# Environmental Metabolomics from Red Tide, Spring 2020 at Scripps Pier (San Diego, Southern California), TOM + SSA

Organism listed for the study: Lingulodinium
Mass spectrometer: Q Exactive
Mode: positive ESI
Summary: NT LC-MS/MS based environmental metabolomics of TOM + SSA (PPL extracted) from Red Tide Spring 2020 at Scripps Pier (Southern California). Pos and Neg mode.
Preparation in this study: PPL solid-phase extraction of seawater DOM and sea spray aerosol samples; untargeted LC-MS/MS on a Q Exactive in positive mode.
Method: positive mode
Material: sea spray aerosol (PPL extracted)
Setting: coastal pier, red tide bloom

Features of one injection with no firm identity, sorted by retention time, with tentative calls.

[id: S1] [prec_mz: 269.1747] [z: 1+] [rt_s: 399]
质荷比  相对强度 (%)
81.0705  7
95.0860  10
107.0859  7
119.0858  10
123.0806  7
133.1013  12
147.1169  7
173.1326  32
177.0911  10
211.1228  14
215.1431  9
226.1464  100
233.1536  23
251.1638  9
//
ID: Likely formula C15H24O4 ([M+H]+, ion C15H25O4+). Some main peaks are unassigned, so the spectrum may be mixed.

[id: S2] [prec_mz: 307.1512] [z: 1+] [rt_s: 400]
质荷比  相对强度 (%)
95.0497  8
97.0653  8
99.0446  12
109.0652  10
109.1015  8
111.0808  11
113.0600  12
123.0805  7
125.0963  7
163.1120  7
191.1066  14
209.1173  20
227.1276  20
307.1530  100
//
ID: Likely formula C15H24O5 ([M+Na]+, ion C15H24NaO5+). (p = 0.82).
Peaks:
- m/z 307.1530 C15H24NaO5+ precursor
- m/z 227.1276 C12H19O4+ (C3H5NaO lost)
- m/z 209.1173 C12H17O3+ (C3H7NaO2 lost)
- m/z 191.1066 C12H15O2+
- m/z 163.1120 C11H15O+
- m/z 125.0963 C8H13O+
- m/z 113.0600 C6H9O2+
- m/z 111.0808 C7H11O+
- m/z 109.1015 C8H13+
- m/z 109.0652 C7H9O+
- m/z 99.0446 C5H7O2+
- m/z 97.0653 C6H9O+
- m/z 95.0497 C6H7O+

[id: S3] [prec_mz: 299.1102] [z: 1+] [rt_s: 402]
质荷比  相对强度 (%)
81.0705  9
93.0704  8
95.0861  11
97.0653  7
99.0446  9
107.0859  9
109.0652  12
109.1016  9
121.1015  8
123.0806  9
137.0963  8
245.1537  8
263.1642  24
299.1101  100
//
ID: Tentative composition C12H20NaO7+. (p = 0.87).
Peaks:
- m/z 299.1101 C12H20NaO7+ precursor
- m/z 137.0963 C9H13O+
- m/z 109.1016 C8H13+
- m/z 109.0652 C7H9O+
- m/z 107.0859 C8H11+
- m/z 99.0446 C5H7O2+
- m/z 97.0653 C6H9O+
- m/z 95.0861 C7H11+
- m/z 93.0704 C7H9+
- m/z 81.0705 C6H9+

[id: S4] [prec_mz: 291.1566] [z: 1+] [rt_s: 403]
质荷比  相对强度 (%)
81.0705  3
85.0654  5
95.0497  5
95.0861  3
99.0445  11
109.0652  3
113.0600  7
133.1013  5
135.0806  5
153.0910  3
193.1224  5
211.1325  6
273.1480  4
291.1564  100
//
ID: Likely formula C15H24O4 ([M+Na]+, ion C15H24NaO4+). (p = 0.82).
Peaks:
- m/z 291.1564 C15H24NaO4+ precursor
- m/z 211.1325 C12H19O3+ (C3H5NaO lost)
- m/z 193.1224 C12H17O2+ (C3H7NaO2 lost)
- m/z 153.0910 C9H13O2+
- m/z 133.1013 C10H13+
- m/z 113.0600 C6H9O2+
- m/z 109.0652 C7H9O+
- m/z 99.0445 C5H7O2+
- m/z 95.0861 C7H11+
- m/z 95.0497 C6H7O+
- m/z 85.0654 C5H9O+
- m/z 81.0705 C6H9+

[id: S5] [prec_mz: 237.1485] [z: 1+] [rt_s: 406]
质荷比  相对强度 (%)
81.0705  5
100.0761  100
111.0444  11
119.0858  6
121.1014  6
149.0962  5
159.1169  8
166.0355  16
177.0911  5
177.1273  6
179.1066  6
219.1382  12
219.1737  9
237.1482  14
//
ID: Likely formula C14H20O3 ([M+H]+, ion C14H21O3+). Some main peaks are unassigned, so the spectrum may be mixed.

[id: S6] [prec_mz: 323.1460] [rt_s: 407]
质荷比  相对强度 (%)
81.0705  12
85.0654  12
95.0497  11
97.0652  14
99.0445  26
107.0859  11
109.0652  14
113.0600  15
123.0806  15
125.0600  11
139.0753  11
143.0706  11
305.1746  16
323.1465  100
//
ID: Tentative composition C15H24NaO6+. (p = 0.72).
Peaks:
- m/z 323.1465 C15H24NaO6+ precursor
- m/z 143.0706 C7H11O3+
- m/z 139.0753 C8H11O2+
- m/z 125.0600 C7H9O2+
- m/z 113.0600 C6H9O2+
- m/z 109.0652 C7H9O+
- m/z 107.0859 C8H11+
- m/z 99.0445 C5H7O2+
- m/z 97.0652 C6H9O+
- m/z 95.0497 C6H7O+
- m/z 85.0654 C5H9O+
- m/z 81.0705 C6H9+

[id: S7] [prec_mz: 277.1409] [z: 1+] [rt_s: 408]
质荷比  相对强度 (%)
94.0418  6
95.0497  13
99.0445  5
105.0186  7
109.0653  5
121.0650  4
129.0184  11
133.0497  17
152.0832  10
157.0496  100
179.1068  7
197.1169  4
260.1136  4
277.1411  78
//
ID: Tentative composition C14H22NaO4+. Another ion of the same compound would help confirm this. (p = 0.73).
Peaks:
- m/z 277.1411 C14H22NaO4+ precursor
- m/z 179.1068 C11H15O2+ (C3H7NaO2 lost)
- m/z 157.0496 C7H9O4+
- m/z 133.0497 C5H9O4+
- m/z 129.0184 C5H5O4+
- m/z 121.0650 C8H9O+
- m/z 109.0653 C7H9O+
- m/z 105.0186 C3H5O4+
- m/z 99.0445 C5H7O2+
- m/z 95.0497 C6H7O+

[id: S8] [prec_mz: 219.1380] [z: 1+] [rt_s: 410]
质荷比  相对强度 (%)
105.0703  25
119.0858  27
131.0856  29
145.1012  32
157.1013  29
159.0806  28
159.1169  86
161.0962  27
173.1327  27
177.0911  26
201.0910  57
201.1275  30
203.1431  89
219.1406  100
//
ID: Composition C14H19O2+; not identified further. (p = 1.00).
Peaks:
- m/z 219.1406 C14H19O2+ precursor
- m/z 201.1275 C14H17O+ (H2O lost)
- m/z 177.0911 C11H13O2+ (C3H6 lost)
- m/z 173.1327 C13H17+ (CH2O2 lost)
- m/z 161.0962 C11H13O+ (C3H6O lost)
- m/z 159.1169 C12H15+ (C2H4O2 lost)
- m/z 159.0806 C11H11O+ (C3H8O lost)
- m/z 157.1013 C12H13+ (C2H6O2 lost)
- m/z 145.1012 C11H13+ (C3H6O2 lost)
- m/z 131.0856 C10H11+ (C4H8O2 lost)
- m/z 119.0858 C9H11+
- m/z 105.0703 C8H9+

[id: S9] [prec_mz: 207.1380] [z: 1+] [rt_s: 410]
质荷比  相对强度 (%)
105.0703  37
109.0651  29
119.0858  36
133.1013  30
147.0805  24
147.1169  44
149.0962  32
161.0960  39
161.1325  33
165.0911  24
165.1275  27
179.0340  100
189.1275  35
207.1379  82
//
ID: Composition C13H19O2+; not identified further. May be an in-source fragment. (p = 1.00).
Peaks:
- m/z 207.1379 C13H19O2+ precursor
- m/z 189.1275 C13H17O+ (H2O lost)
- m/z 165.1275 C11H17O+ (C2H2O lost)
- m/z 165.0911 C10H13O2+ (C3H6 lost)
- m/z 161.1325 C12H17+ (CH2O2 lost)
- m/z 161.0960 C11H13O+ (C2H6O lost)
- m/z 149.0962 C10H13O+ (C3H6O lost)
- m/z 147.1169 C11H15+ (C2H4O2 lost)
- m/z 147.0805 C10H11O+ (C3H8O lost)
- m/z 133.1013 C10H13+ (C3H6O2 lost)
- m/z 119.0858 C9H11+ (C4H8O2 lost)
- m/z 109.0651 C7H9O+ (C6H10O lost)
- m/z 105.0703 C8H9+

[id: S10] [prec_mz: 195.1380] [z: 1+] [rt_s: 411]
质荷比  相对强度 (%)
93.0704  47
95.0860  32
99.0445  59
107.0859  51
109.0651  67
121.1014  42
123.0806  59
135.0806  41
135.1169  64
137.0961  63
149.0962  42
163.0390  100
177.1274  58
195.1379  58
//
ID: Composition C12H19O2+; not identified further. May be an in-source fragment. (p = 1.00).
Peaks:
- m/z 195.1379 C12H19O2+ precursor
- m/z 177.1274 C12H17O+ (H2O lost)
- m/z 149.0962 C10H13O+ (C2H6O lost)
- m/z 137.0961 C9H13O+ (C3H6O lost)
- m/z 135.1169 C10H15+ (C2H4O2 lost)
- m/z 109.0651 C7H9O+ (C5H10O lost)
- m/z 107.0859 C8H11+ (C4H8O2 lost)
- m/z 99.0445 C5H7O2+ (C7H12 lost)
- m/z 95.0860 C7H11+
- m/z 93.0704 C7H9+

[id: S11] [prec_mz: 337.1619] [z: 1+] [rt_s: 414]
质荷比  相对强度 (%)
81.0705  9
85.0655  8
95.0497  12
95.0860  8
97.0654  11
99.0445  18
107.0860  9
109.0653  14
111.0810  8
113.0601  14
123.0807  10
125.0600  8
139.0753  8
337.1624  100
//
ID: Tentative composition C16H26NaO6+. (p = 0.61).
Peaks:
- m/z 337.1624 C16H26NaO6+ precursor
- m/z 139.0753 C8H11O2+
- m/z 125.0600 C7H9O2+
- m/z 113.0601 C6H9O2+
- m/z 111.0810 C7H11O+
- m/z 109.0653 C7H9O+
- m/z 107.0860 C8H11+
- m/z 99.0445 C5H7O2+
- m/z 97.0654 C6H9O+
- m/z 95.0860 C7H11+
- m/z 95.0497 C6H7O+
- m/z 85.0655 C5H9O+
- m/z 81.0705 C6H9+

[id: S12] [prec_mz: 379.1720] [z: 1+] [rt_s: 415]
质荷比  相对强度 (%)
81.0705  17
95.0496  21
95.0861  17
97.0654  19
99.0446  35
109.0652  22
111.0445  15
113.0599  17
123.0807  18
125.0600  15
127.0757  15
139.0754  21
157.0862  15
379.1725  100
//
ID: Small ions: 157.0862 C8H13O3+, 127.0757 C7H11O2+, 125.0600 C7H9O2+, 113.0599 C6H9O2+, 111.0445 C6H7O2+, 109.0652 C7H9O+, 99.0446 C5H7O2+, 97.0654 C6H9O+, 95.0861 C7H11+, 95.0496 C6H7O+, 81.0705 C6H9+. No confident formula. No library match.

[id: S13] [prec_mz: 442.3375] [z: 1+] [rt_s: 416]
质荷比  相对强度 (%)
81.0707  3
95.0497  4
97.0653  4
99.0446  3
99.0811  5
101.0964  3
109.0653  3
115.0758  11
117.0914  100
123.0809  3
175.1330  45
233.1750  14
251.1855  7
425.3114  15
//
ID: Likely PPG (7), CC(O)COC(C)COC(C)COC(C)COC(C)COC(C)COC(C)CO or a close isomer (C21H44O8, [M+NH4]+). (p = 0.79).
Peaks:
- m/z 425.3114 C21H45O8+ (NH3 lost)
- m/z 251.1855 C12H27O5+
- m/z 233.1750 C12H25O4+
- m/z 175.1330 C9H19O3+
- m/z 117.0914 C6H13O2+
- m/z 115.0758 C6H11O2+
- m/z 99.0811 C6H11O+
- m/z 97.0653 C6H9O+
Possible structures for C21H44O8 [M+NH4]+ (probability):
- PPG (7), CC(O)COC(C)COC(C)COC(C)COC(C)COC(C)COC(C)CO, p=0.43
- OCCCOCCCOCCCOCCCOCCCOCCCOCCCO, p=0.10
- CC(O)COCC(C)OCC(C)OCC(C)OCC(C)OCC(C)OCC(C)O, p=0.07
- none of these, p=0.40

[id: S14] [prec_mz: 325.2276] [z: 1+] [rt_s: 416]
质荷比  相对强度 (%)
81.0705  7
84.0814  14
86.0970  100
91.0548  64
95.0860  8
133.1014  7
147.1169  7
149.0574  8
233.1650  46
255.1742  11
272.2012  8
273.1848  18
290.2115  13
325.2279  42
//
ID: [M]+ of C21H29N2O, probably Denatonium, CC[N+](CC)(CC(=O)Nc1c(C)cccc1C)Cc1ccccc1. (p = 0.82).
Peaks:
- m/z 325.2279 C21H29N2O+ precursor
- m/z 272.2012 C18H26NO+ (C3H3N lost)
- m/z 255.1742 C18H23O+ (C3H6N2 lost)
- m/z 233.1650 C14H21N2O+ (C7H8 lost)
- m/z 147.1169 C11H15+
- m/z 133.1014 C10H13+
- m/z 95.0860 C7H11+
- m/z 91.0548 C7H7+ benzyl/tropylium
- m/z 86.0970 C5H12N+
- m/z 84.0814 C5H10N+
- m/z 81.0705 C6H9+
Possible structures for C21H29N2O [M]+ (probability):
- Denatonium, CC[N+](CC)(CC(=O)Nc1c(C)cccc1C)Cc1ccccc1, p=0.82
- none of these, p=0.18

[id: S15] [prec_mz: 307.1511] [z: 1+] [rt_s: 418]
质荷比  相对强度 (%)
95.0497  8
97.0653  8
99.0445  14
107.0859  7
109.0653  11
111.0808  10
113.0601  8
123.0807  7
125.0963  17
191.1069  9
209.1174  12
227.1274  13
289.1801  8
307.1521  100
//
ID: Likely formula C15H24O5 ([M+Na]+, ion C15H24NaO5+). (p = 0.82).
Peaks:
- m/z 307.1521 C15H24NaO5+ precursor
- m/z 227.1274 C12H19O4+ (C3H5NaO lost)
- m/z 209.1174 C12H17O3+ (C3H7NaO2 lost)
- m/z 191.1069 C12H15O2+
- m/z 125.0963 C8H13O+
- m/z 113.0601 C6H9O2+
- m/z 111.0808 C7H11O+
- m/z 109.0653 C7H9O+
- m/z 107.0859 C8H11+
- m/z 99.0445 C5H7O2+
- m/z 97.0653 C6H9O+
- m/z 95.0497 C6H7O+

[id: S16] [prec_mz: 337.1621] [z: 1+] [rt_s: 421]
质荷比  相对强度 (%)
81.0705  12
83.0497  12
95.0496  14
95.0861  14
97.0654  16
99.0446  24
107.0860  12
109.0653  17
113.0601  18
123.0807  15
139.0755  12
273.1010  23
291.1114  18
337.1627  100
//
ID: Tentative composition C16H26NaO6+. A better scan would help confirm this. (p = 0.72).
Peaks:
- m/z 337.1627 C16H26NaO6+ precursor
- m/z 139.0755 C8H11O2+
- m/z 113.0601 C6H9O2+
- m/z 109.0653 C7H9O+
- m/z 107.0860 C8H11+
- m/z 99.0446 C5H7O2+
- m/z 97.0654 C6H9O+
- m/z 95.0861 C7H11+
- m/z 95.0496 C6H7O+
- m/z 83.0497 C5H7O+
- m/z 81.0705 C6H9+

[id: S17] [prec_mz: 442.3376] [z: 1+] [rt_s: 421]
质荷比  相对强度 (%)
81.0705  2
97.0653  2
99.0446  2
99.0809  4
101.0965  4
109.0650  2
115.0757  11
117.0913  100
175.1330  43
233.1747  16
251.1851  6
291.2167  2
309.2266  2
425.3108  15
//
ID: [M+NH4]+ of C21H44O8, probably PPG (7), CC(O)COC(C)COC(C)COC(C)COC(C)COC(C)COC(C)CO. Class: Organooxygen compounds. (p = 0.75).
Peaks:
- m/z 425.3108 C21H45O8+ (NH3 lost)
- m/z 251.1851 C12H27O5+
- m/z 233.1747 C12H25O4+
- m/z 175.1330 C9H19O3+
- m/z 117.0913 C6H13O2+
- m/z 115.0757 C6H11O2+
- m/z 99.0809 C6H11O+
Possible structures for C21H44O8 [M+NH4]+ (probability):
- PPG (7), CC(O)COC(C)COC(C)COC(C)COC(C)COC(C)COC(C)CO, p=0.75
- CC(O)COCC(C)OCC(C)OCC(C)OCC(C)OCC(C)OCC(C)O, p=0.04
- none of these, p=0.21

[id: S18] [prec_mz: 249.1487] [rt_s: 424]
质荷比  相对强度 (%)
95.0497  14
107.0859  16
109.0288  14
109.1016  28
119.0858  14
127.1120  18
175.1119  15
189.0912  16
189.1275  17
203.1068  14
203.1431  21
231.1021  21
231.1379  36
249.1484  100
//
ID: Likely formula C15H20O3 ([M+H]+, ion C15H21O3+). (p = 0.80).
Peaks:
- m/z 249.1484 C15H21O3+ precursor
- m/z 231.1379 C15H19O2+ (H2O lost)
- m/z 203.1431 C14H19O+ (CH2O2 lost)
- m/z 203.1068 C13H15O2+ (C2H6O lost)
- m/z 189.1275 C13H17O+ (C2H4O2 lost)
- m/z 189.0912 C12H13O2+ (C3H8O lost)
- m/z 175.1119 C12H15O+ (C3H6O2 lost)
- m/z 127.1120 C8H15O+
- m/z 119.0858 C9H11+
- m/z 109.1016 C8H13+
- m/z 109.0288 C6H5O2+
- m/z 107.0859 C8H11+
- m/z 95.0497 C6H7O+

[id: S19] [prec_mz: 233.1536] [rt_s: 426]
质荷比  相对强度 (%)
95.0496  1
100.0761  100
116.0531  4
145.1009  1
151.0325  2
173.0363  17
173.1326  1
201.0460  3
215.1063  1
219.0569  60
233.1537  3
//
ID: Composition C15H21O2+; not identified further. A better scan would help confirm this. Some main peaks are unassigned, so the spectrum may be mixed.

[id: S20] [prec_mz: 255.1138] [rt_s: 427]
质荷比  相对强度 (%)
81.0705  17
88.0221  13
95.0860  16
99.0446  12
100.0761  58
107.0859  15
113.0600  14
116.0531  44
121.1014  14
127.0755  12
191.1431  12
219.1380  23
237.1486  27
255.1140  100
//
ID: Neutral losses: HCl to 219.1380. Small ions: 127.0755 C7H11O2+, 113.0600 C6H9O2+, 107.0859 C8H11+, 100.0761 C5H10NO+, 99.0446 C5H7O2+, 95.0860 C7H11+, 81.0705 C6H9+. No confident formula. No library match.

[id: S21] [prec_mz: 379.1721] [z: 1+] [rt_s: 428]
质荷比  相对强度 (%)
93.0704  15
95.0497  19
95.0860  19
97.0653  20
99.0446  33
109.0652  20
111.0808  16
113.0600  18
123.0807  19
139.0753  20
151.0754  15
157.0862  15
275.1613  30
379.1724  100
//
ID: Tentative composition C18H28NaO7+. Another ion of the same compound would help confirm this. (p = 0.52).
Peaks:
- m/z 379.1724 C18H28NaO7+ precursor
- m/z 157.0862 C8H13O3+
- m/z 151.0754 C9H11O2+
- m/z 139.0753 C8H11O2+
- m/z 113.0600 C6H9O2+
- m/z 111.0808 C7H11O+
- m/z 109.0652 C7H9O+
- m/z 99.0446 C5H7O2+
- m/z 97.0653 C6H9O+
- m/z 95.0860 C7H11+
- m/z 95.0497 C6H7O+
- m/z 93.0704 C7H9+

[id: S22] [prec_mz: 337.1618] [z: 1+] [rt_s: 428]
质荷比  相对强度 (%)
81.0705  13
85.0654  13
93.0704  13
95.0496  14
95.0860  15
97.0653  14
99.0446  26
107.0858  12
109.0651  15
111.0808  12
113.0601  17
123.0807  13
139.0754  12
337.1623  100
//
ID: Tentative composition C16H26NaO6+. Another ion of the same compound would help confirm this. (p = 0.83).
Peaks:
- m/z 337.1623 C16H26NaO6+ precursor
- m/z 139.0754 C8H11O2+
- m/z 113.0601 C6H9O2+
- m/z 111.0808 C7H11O+
- m/z 109.0651 C7H9O+
- m/z 107.0858 C8H11+
- m/z 99.0446 C5H7O2+
- m/z 97.0653 C6H9O+
- m/z 95.0860 C7H11+
- m/z 95.0496 C6H7O+
- m/z 93.0704 C7H9+
- m/z 85.0654 C5H9O+
- m/z 81.0705 C6H9+

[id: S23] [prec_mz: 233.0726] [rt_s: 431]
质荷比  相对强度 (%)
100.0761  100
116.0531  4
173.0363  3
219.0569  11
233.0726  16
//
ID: Tentative composition C13H14O2P+. A better scan would help confirm this. Some main peaks are unassigned, so the spectrum may be mixed.

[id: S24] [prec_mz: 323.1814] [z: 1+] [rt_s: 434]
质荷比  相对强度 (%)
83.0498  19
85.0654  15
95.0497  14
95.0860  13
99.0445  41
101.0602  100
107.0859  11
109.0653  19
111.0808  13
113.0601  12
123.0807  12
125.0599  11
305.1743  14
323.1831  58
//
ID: Small ions: 125.0599 C7H9O2+, 113.0601 C6H9O2+, 111.0808 C7H11O+, 109.0653 C7H9O+, 107.0859 C8H11+, 101.0602 C5H9O2+, 99.0445 C5H7O2+, 95.0860 C7H11+, 95.0497 C6H7O+, 85.0654 C5H9O+, 83.0498 C5H7O+. No confident formula. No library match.

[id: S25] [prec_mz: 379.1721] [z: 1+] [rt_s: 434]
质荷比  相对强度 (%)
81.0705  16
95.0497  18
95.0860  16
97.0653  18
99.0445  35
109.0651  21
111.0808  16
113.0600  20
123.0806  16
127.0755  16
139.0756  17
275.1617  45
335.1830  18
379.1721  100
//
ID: Tentative composition C18H28NaO7+. Another ion of the same compound would help confirm this. (p = 0.73).
Peaks:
- m/z 379.1721 C18H28NaO7+ precursor
- m/z 335.1830 C17H28NaO5+ (CO2 lost)
- m/z 275.1617 C15H24NaO3+
- m/z 139.0756 C8H11O2+
- m/z 127.0755 C7H11O2+
- m/z 113.0600 C6H9O2+
- m/z 111.0808 C7H11O+
- m/z 109.0651 C7H9O+
- m/z 99.0445 C5H7O2+
- m/z 97.0653 C6H9O+
- m/z 95.0860 C7H11+
- m/z 95.0497 C6H7O+
- m/z 81.0705 C6H9+

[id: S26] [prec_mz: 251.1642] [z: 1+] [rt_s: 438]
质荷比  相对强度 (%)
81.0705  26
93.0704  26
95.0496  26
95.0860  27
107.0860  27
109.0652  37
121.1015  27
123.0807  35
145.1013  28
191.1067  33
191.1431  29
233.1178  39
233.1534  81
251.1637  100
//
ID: Likely formula C15H22O3 ([M+H]+, ion C15H23O3+). (p = 0.81).
Peaks:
- m/z 251.1637 C15H23O3+ precursor
- m/z 233.1534 C15H21O2+ (H2O lost)
- m/z 191.1431 C13H19O+ (C2H4O2 lost)
- m/z 191.1067 C12H15O2+ (C3H8O lost)
- m/z 145.1013 C11H13+
- m/z 109.0652 C7H9O+
- m/z 107.0860 C8H11+
- m/z 95.0860 C7H11+
- m/z 95.0496 C6H7O+
- m/z 93.0704 C7H9+
- m/z 81.0705 C6H9+

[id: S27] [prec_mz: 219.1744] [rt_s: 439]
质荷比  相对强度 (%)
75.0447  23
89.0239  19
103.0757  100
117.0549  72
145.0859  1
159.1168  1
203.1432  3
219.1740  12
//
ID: Composition C15H23O+; not identified further. A better scan would help confirm this. Some main peaks are unassigned, so the spectrum may be mixed.

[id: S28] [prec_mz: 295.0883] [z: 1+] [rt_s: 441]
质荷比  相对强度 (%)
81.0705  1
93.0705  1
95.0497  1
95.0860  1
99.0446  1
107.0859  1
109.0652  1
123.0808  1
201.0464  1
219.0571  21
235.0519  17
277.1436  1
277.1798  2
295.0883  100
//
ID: Tentative composition C18H16O2P+. (p = 0.68).
Peaks:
- m/z 295.0883 C18H16O2P+ precursor
- m/z 219.0571 C12H12O2P+ (C6H4 lost)
Possible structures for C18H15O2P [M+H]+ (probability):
- O=P(Oc1ccccc1)(c1ccccc1)c1ccccc1, p=0.37
- c1ccc(P2(c3ccccc3)(c3ccccc3)OO2)cc1, p=0.04
- O=P(c1ccccc1)(c1ccccc1)c1ccccc1O, p=0.04
- 2-[(E)-2-diphenylphosphorylethenyl]furan, O=P(C=Cc1ccco1)(c1ccccc1)c1ccccc1, p=0.03
- none of these, p=0.52

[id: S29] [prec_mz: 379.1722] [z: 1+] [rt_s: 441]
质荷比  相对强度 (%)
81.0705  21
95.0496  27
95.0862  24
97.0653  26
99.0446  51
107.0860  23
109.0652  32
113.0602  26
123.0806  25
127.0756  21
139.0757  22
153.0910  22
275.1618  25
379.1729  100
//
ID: Tentative composition C18H28NaO7+. Another ion of the same compound would help confirm this. (p = 0.80).
Peaks:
- m/z 379.1729 C18H28NaO7+ precursor
- m/z 275.1618 C15H24NaO3+
- m/z 153.0910 C9H13O2+
- m/z 139.0757 C8H11O2+
- m/z 127.0756 C7H11O2+
- m/z 113.0602 C6H9O2+
- m/z 109.0652 C7H9O+
- m/z 107.0860 C8H11+
- m/z 99.0446 C5H7O2+
- m/z 97.0653 C6H9O+
- m/z 95.0862 C7H11+
- m/z 95.0496 C6H7O+
- m/z 81.0705 C6H9+
